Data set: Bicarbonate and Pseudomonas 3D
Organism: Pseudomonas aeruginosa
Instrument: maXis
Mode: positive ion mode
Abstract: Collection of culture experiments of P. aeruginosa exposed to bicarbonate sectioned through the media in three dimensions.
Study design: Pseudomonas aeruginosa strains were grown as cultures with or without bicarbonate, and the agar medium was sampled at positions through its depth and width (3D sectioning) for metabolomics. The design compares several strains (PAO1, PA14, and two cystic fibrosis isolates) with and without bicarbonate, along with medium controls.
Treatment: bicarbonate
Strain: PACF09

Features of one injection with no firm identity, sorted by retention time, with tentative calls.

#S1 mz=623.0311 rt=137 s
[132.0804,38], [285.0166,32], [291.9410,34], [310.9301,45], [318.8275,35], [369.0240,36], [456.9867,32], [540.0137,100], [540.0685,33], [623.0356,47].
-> By mass alone: 132.0804 C9H10N+. No confident formula. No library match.

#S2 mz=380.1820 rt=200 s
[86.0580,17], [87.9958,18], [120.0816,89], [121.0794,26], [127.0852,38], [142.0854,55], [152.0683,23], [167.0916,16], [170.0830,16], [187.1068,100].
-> Likely formula C18H25N3O6 ([M+H]+, ion C18H26N3O6+). Confidence 0.87.
Ranked candidates for C18H25N3O6 [M+H]+: 38% Asp-Val-Phe, CC(C)C(NC(=O)C(N)CC(=O)O)C(=O)NC(Cc1ccccc1)C(=O)O; 4% Val-Asp-Phe, CC(C)C(N)C(=O)NC(CC(=O)O)C(=O)NC(Cc1ccccc1)C(=O)O; 58% other
Annotated peaks: 120.0816 = C8H10N+; 127.0852 = C6H11N2O+; 142.0854 = C7H12NO2+; 167.0916 = C6H15O5+; 170.0830 = C11H10N2+•; 187.1068 = C8H15N2O3+

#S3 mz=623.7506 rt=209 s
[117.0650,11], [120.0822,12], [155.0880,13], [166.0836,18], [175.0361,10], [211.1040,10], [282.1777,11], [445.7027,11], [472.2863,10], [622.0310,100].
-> By mass alone: 117.0650 C4H9N2O2+. No confident formula. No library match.

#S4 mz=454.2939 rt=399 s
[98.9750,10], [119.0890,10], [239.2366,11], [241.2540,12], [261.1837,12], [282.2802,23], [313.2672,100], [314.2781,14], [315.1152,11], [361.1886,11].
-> Tentatively the lipid LPE 16:0 (C21H44NO7P, [M+H]+). Confidence 0.57.
Annotated peaks: 239.2366 = C16H31O+; 241.2540 = C16H33O+; 282.2802 = C18H36NO+

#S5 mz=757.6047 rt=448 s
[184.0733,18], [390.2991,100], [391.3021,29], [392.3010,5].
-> Ion formula probably C44H82N2NaO6+. Another ion of the same compound would help confirm this. Confidence 0.57.
Annotated peaks: 184.0733 = C10H11NNaO+

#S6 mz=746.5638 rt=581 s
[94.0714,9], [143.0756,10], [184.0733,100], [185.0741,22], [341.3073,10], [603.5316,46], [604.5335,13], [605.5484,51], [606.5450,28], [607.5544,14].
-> Ion formula probably C41H81NO8P+. Confidence 0.74.
Annotated peaks: 184.0733 = C5H15NO4P+; 603.5316 = C39H71O4+; 605.5484 = C39H73O4+; 606.5450 = C38H72NO4+

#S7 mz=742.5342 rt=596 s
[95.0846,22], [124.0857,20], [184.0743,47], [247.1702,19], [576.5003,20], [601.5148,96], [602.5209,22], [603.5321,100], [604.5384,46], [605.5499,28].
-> Ion formula probably C41H77NO8P+. Class: Glycerophospholipids. Confidence 0.74.
Annotated peaks: 95.0846 = C7H11+; 247.1702 = C16H23O2+; 576.5003 = C36H66NO4+; 601.5148 = C39H69O4+; 603.5321 = C39H71O4+; 605.5499 = C39H73O4+
